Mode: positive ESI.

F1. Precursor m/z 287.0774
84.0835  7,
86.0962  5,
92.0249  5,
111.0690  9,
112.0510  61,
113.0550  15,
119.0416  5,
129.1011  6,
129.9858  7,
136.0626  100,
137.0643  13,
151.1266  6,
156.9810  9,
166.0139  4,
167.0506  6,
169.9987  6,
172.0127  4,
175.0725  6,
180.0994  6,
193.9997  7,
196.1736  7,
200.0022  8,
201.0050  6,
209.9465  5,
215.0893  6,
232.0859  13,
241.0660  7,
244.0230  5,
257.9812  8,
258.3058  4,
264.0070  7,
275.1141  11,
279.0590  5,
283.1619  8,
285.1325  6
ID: By mass alone: 136.0626 C5H6N5+, 112.0510 C4H6N3O+, 86.0962 C5H12N+. No formula scored well. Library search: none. Elutes at 2.5 min.

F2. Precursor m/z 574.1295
97.0289  5 (C5H5O2+),
133.0609  4,
136.0625  100 (C5H6N5+),
137.0622  11,
144.0775  4 (C5H10N3O2+),
152.0578  14 (C5H6N5O+),
188.0742  7,
192.0211  6,
212.0636  4,
227.0671  6 (C9H11N2O5+),
227.1231  3,
245.0741  4,
266.0711  6,
299.0095  7,
317.0699  6,
326.9760  5 (C8H8O12P+),
327.0487  5,
329.9847  6,
357.2305  5,
365.0506  4,
368.0867  3,
400.0804  4,
402.9932  5 (C11H8N4O11P+),
413.9688  4,
415.0175  5,
415.2058  4,
447.0239  5,
450.0482  4,
458.9337  5,
468.2549  7,
470.1688  5,
488.0304  4,
510.5300  6,
523.9610  6,
572.3209  6,
574.1308  52 (C19H25N7O12P+ (precursor))
ID: [M+H]+ of C19H24N7O12P; a weak lead is Nc1ncnc2c1ncn2C1OC(CO)C(OP(=O)(O)OCC2OC(n3ccc(=O)[nH]c3=O)C(O)C2O)C1O or something close to it. Elutes at 2.6 min.
Possible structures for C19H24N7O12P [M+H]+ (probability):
Nc1ncnc2c1ncn2C1OC(CO)C(OP(=O)(O)OCC2OC(n3ccc(=O)[nH]c3=O)C(O)C2O)C1O, p=0.37
Uridylyladenosine, Nc1ncnc2c1ncn2C1OC(COP(=O)(O)OC2C(CO)OC(n3ccc(=O)[nH]c3=O)C2O)C(O)C1O, p=0.09
Nc1ncnc2c1ncn2C1OC(CC(OP(=O)(O)O)C2OC(n3ccc(=O)[nH]c3=O)C(O)C2O)C(O)C1O, p=0.06
Nc1ncnc2c1ncn2C1OC(COCC2OC(n3ccc(=O)[nH]c3=O)C(O)C2O)C(O)C1OP(=O)(O)O, p=0.04
Nc1ncnc2c1ncn2C1OC(CC2(CO)OC(n3ccc(=O)[nH]c3=O)C(O)C2OP(=O)(O)O)C(O)C1O, p=0.04
none of these, p=0.40

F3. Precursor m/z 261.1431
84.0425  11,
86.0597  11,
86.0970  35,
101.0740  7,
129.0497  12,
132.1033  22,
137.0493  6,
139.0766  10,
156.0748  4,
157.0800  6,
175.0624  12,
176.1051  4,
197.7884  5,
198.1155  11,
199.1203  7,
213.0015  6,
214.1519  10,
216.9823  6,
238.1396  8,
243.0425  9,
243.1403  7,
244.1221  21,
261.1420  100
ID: By mass alone: 86.0970 C5H12N+, 86.0597 C4H8NO+. No formula scored well. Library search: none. Elutes at 2.7 min.

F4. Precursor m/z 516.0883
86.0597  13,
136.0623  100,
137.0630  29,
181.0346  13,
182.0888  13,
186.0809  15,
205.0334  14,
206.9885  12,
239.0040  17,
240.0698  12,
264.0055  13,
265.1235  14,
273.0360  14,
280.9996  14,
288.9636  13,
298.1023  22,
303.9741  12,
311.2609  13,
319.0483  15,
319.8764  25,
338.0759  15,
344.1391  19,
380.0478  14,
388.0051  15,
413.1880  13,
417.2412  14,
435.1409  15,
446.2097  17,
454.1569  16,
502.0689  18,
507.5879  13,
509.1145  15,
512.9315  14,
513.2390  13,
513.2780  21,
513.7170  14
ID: By mass alone: 136.0623 C5H6N5+, 86.0597 C4H8NO+. No formula scored well. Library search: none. Elutes at 2.8 min.

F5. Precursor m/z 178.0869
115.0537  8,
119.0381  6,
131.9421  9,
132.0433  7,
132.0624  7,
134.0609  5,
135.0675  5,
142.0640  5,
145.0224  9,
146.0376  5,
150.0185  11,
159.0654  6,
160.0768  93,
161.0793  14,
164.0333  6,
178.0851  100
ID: Mass differences fit H2O to 160.0768. Tentative formulas, best first: C10H12NO2+ (25% of fragment height). Top candidate: [M+H]+ of C10H11NO2. Under C10H12NO2+: main product ions: 160.0768 C10H10NO+, 134.0609 C8H8NO+, 115.0537 C9H7+. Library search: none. Elutes at 2.8 min.

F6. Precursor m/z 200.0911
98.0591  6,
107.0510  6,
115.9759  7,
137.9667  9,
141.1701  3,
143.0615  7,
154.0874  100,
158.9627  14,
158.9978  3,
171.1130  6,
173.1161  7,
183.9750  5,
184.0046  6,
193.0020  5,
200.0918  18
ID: By mass alone: 154.0874 C8H12NO2+. No formula scored well. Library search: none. Elutes at 2.9 min.

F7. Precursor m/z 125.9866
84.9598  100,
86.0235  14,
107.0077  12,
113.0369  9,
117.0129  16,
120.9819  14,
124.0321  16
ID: Probably not a sample metabolite as such: calcium adduct ion, CaC3H4NO2+. This scan alone may not settle the call. Elutes at 3.0 min.

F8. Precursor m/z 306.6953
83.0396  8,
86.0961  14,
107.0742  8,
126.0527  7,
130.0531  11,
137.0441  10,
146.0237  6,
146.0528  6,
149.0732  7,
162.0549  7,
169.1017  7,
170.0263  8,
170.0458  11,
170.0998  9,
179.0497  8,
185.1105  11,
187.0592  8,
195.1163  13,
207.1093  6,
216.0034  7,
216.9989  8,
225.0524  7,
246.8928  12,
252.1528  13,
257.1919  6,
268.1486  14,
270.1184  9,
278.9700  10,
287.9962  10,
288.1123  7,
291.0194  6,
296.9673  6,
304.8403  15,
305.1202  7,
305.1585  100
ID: By mass alone: 86.0961 C5H12N+. No formula scored well. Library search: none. Elutes at 3.2 min.

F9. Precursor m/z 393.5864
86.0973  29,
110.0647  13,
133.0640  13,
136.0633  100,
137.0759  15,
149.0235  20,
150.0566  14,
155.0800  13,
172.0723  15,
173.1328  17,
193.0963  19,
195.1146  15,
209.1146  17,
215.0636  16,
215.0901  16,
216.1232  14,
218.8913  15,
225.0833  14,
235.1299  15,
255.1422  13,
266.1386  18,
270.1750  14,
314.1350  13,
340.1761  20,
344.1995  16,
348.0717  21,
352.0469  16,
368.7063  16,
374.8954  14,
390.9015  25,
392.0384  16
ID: By mass alone: 173.1328 C13H17+, 172.0723 C6H10N3O3+, 86.0973 C5H12N+. No formula scored well. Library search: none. Elutes at 3.4 min.

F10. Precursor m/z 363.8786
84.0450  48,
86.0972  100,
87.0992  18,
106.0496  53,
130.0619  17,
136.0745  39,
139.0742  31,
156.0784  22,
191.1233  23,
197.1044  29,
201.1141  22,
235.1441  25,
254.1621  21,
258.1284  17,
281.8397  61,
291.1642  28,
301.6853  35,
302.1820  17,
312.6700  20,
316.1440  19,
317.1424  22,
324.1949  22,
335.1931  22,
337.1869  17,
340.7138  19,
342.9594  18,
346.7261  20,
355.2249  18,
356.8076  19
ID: By mass alone: 86.0972 C5H12N+, 84.0450 C4H6NO+. No formula scored well. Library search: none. Elutes at 3.4 min.

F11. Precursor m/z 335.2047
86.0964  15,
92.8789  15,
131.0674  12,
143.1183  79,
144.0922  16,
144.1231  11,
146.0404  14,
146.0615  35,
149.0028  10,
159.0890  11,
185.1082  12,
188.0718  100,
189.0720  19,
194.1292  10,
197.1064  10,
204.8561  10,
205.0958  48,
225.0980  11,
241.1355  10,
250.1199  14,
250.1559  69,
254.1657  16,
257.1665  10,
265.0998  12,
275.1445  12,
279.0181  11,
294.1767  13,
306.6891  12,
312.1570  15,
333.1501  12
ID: By mass alone: 143.1183 C7H15N2O+, 86.0964 C5H12N+. No formula scored well. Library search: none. Elutes at 3.4 min.

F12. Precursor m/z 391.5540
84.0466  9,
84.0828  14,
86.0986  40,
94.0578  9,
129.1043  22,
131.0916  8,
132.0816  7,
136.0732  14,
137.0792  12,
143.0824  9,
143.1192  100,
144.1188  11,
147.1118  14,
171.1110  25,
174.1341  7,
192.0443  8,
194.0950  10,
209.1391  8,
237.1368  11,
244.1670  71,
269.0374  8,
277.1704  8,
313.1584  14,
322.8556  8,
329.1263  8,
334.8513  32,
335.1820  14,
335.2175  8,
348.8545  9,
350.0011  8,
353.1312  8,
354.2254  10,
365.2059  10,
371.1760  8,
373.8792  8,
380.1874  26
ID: By mass alone: 143.0824 C6H11N2O2+, 132.0816 C9H10N+. No formula scored well. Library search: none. Elutes at 3.5 min.

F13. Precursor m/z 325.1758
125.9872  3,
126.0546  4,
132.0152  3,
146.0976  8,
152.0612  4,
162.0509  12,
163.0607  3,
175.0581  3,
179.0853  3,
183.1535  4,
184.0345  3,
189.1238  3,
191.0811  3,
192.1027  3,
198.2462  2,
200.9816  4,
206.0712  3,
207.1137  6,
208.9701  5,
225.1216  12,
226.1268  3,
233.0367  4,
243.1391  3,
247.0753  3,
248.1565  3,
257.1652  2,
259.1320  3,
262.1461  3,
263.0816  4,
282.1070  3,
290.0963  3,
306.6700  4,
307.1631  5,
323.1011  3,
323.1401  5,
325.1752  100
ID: By mass alone: 163.0607 C6H11O5+, 146.0976 C10H12N+. No formula scored well. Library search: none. Elutes at 3.5 min.

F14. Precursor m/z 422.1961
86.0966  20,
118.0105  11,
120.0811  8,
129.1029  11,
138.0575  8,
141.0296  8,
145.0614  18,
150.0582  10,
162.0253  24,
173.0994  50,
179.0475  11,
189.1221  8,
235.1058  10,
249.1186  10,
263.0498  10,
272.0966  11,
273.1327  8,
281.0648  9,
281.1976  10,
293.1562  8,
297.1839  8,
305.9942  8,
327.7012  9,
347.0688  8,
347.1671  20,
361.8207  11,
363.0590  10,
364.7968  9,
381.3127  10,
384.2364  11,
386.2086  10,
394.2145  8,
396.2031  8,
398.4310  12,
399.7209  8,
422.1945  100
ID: By mass alone: 145.0614 C5H9N2O3+, 141.0296 C5H5N2O3+, 129.1029 C6H13N2O+, 120.0811 C8H10N+, 86.0966 C5H12N+. No formula scored well. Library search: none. Elutes at 3.8 min.

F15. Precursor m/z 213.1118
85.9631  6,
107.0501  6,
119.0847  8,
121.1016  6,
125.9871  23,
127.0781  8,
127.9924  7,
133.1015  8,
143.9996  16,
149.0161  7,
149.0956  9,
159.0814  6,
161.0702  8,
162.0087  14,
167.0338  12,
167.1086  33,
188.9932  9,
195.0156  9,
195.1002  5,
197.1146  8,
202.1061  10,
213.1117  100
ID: Mass differences fit 3 H2O to 159.0814, CH2O2 + H2O to 149.0956. By mass alone: 133.1015 C10H13+, 121.1016 C9H13+, 107.0501 C7H7O+. No formula scored well. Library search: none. Elutes at 5.0 min.

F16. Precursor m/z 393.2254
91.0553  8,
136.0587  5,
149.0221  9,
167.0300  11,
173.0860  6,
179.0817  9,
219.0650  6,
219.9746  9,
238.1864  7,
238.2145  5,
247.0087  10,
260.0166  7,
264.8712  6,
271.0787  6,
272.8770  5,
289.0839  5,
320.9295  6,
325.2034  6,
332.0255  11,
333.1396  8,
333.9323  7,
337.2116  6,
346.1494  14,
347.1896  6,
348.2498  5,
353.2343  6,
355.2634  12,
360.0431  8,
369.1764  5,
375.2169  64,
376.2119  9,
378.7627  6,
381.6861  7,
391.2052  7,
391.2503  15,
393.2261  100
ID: Ion formula probably C20H34NaO6+. Elutes at 5.2 min.

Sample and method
Species: Mus musculus
MS platform: Bruker impact HD (Q-TOF)
Preparation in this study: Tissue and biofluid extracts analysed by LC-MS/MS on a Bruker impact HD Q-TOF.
Material: colon
Treatment: saline (vehicle control)
Time: embryonic day 17.5
Title: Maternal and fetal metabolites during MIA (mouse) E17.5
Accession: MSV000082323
